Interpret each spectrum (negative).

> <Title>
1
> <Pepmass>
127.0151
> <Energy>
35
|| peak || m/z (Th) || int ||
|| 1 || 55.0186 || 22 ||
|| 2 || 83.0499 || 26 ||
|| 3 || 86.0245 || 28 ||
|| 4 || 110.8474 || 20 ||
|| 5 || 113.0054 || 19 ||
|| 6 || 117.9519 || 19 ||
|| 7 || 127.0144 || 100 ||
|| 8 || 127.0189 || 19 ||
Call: Ion formula probably C4H3N2O3-. The spectrum may be mixed. Observed at 358 s.

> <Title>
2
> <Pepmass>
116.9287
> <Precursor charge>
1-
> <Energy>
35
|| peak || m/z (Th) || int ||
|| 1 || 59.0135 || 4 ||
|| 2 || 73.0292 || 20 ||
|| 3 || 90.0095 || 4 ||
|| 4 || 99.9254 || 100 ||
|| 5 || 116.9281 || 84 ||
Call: Likely inorganic or metal-containing ion. This scan alone may not settle the call. Confidence 0.78. Observed at 359 s.

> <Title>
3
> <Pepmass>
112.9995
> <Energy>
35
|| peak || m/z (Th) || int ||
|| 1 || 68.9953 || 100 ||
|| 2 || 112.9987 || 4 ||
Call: Ion formula probably C3HN2O3-. This scan alone may not settle the call. Some main peaks are unassigned, so the spectrum may be mixed. The spectrum may be mixed. Observed at 363 s.

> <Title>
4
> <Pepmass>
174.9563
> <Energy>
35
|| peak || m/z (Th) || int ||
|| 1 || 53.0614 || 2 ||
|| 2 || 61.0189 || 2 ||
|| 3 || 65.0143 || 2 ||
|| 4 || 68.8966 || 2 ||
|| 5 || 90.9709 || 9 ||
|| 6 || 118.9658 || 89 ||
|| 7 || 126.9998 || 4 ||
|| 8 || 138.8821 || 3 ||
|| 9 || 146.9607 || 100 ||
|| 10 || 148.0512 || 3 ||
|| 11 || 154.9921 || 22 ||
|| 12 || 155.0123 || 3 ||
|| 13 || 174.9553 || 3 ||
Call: Likely calcium adduct ion: CaC3H3O6-. Confidence 0.89. Observed at 361 s.

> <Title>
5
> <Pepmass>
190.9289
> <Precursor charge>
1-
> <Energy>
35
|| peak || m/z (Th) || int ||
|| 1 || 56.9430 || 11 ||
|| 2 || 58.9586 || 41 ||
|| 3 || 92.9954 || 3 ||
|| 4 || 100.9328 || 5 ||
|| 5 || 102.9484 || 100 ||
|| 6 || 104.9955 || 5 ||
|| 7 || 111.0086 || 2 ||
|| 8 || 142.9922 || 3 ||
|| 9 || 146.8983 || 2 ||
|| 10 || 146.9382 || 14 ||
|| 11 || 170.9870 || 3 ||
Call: Likely inorganic or metal-containing ion. Confidence 0.80. Observed at 359 s.

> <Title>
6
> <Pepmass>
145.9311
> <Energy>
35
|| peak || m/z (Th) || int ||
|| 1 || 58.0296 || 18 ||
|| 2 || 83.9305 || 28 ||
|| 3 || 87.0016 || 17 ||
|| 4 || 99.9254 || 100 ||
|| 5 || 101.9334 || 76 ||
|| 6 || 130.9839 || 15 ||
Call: Likely inorganic or metal-containing ion. Confidence 0.80. Observed at 357 s.

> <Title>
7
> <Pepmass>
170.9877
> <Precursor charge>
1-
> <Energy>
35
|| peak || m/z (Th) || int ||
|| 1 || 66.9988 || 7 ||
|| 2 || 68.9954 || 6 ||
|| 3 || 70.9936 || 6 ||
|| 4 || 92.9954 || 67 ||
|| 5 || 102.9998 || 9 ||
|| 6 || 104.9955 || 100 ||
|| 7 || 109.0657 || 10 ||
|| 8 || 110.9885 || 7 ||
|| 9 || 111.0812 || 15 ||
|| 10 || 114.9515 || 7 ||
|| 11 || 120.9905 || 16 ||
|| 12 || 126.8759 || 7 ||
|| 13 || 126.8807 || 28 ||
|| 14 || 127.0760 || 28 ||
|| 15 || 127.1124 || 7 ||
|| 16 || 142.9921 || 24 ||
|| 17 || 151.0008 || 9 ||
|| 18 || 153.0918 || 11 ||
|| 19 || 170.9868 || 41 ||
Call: Ion formula probably C5F5O-. Confidence 0.82. The spectrum may be mixed. Observed at 361 s.
Possible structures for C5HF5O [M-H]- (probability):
  3,4,4,5,5-pentafluorocyclopent-2-en-1-one, O=C1C=C(F)C(F)(F)C1(F)F (7%)
  2,3,4,5,6-pentafluoro-2H-pyran, FC1=C(F)C(F)=C(F)C(F)O1 (4%)
  O=C1C(F)=CC(F)(F)C1(F)F (in silico) (4%)
  none of these (85%)
Annotated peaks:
  66.9988: C4F-
  68.9954: CF3-
  70.9936: C3FO-
  92.9954: C3F3-
  104.9955: C4F3-
  120.9905: C4F3O-
  142.9921: C4F5-
  170.9868: C5F5O- precursor

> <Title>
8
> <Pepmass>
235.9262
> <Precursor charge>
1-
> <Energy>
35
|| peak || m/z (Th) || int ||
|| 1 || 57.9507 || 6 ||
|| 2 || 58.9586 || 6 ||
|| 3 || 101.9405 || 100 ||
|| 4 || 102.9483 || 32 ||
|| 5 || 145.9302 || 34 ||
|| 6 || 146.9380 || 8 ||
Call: Likely inorganic or metal-containing ion. Confidence 0.80. Observed at 362 s.

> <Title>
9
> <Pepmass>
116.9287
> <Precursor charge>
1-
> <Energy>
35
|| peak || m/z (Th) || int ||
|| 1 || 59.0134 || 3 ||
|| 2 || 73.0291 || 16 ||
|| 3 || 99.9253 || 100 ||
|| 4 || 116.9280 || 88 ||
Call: Likely inorganic or metal-containing ion. This scan alone may not settle the call. Confidence 0.78. Observed at 362 s.

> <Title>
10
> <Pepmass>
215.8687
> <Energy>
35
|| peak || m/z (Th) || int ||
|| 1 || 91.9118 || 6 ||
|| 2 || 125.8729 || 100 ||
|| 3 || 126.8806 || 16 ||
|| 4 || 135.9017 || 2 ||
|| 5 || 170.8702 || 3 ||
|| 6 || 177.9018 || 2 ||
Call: Likely inorganic or metal-containing ion. Confidence 0.80. Observed at 357 s.

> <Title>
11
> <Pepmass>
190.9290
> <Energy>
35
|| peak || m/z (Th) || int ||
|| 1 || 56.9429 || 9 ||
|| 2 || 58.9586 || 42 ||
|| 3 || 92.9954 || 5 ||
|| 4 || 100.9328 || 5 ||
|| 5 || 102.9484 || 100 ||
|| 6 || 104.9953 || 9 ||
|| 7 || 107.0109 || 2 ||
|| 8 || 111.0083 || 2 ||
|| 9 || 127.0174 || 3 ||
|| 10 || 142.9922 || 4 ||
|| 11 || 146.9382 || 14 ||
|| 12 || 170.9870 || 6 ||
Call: Likely inorganic or metal-containing ion. Confidence 0.80. Observed at 363 s.

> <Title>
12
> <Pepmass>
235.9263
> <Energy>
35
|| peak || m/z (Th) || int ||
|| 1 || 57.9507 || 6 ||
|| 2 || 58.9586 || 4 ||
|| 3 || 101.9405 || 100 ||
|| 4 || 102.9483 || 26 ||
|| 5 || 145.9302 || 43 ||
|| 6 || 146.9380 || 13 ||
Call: Likely inorganic or metal-containing ion. Confidence 0.80. Observed at 359 s.

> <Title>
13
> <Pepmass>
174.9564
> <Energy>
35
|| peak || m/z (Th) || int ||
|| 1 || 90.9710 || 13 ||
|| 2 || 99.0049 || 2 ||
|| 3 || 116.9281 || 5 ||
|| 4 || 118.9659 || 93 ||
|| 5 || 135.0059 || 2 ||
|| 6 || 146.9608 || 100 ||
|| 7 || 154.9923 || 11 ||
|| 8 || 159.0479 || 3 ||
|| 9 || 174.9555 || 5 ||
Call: Likely calcium adduct ion: CaC3H3O6-. Confidence 0.89. Observed at 358 s.

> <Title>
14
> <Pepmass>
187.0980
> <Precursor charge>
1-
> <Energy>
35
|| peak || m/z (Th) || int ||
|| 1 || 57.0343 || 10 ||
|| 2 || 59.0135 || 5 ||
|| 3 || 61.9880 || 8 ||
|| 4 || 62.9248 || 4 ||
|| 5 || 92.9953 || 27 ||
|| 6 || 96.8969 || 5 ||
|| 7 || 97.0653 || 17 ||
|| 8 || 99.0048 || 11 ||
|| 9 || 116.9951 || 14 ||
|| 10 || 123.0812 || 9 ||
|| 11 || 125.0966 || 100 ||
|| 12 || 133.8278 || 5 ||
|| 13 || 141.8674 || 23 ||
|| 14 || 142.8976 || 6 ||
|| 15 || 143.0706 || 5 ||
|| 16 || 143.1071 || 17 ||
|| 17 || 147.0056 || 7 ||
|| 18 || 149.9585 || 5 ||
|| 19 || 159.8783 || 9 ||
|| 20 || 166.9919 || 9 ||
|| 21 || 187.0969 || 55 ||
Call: Ion formula C9H15O4-; adduct and structure open. This scan alone may not settle the call. Confidence 0.91. Observed at 357 s.
Possible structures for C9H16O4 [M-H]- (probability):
  Azelaic acid, O=C(O)CCCCCCCC(=O)O (19%)
  none of these (81%)
Annotated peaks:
  57.0343: C3H5O-
  59.0135: C2H3O2-
  97.0653: C6H9O-
  123.0812: C8H11O-
  125.0966: C8H13O-
  143.0706: C7H11O3-
  143.1071: C8H15O2-
  187.0969: C9H15O4- precursor

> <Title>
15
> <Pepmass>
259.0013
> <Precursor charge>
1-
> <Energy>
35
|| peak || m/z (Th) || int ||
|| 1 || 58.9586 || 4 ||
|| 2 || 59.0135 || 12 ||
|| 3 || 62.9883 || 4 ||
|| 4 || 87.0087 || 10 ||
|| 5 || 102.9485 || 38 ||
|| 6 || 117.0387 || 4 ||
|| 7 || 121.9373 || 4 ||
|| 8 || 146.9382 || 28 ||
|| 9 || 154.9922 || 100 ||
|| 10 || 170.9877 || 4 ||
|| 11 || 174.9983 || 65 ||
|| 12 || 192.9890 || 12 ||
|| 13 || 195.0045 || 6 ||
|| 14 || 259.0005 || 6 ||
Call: Unknown. Observed at 362 s.

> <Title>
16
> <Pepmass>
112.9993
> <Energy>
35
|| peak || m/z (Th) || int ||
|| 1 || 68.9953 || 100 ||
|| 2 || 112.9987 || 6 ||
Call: Ion formula C3HN2O3-; adduct and structure open. Some main peaks are unassigned, so the spectrum may be mixed. The spectrum may be mixed. Observed at 360 s.

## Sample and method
Species: Homo sapiens
Mass spectrometer: Thermo Orbitrap Fusion Lumos Tribrid
Material: pre-infusion CD19 CAR-T cells
Method: reversed-phase negative mode
Clinical group: leukemia
Sample: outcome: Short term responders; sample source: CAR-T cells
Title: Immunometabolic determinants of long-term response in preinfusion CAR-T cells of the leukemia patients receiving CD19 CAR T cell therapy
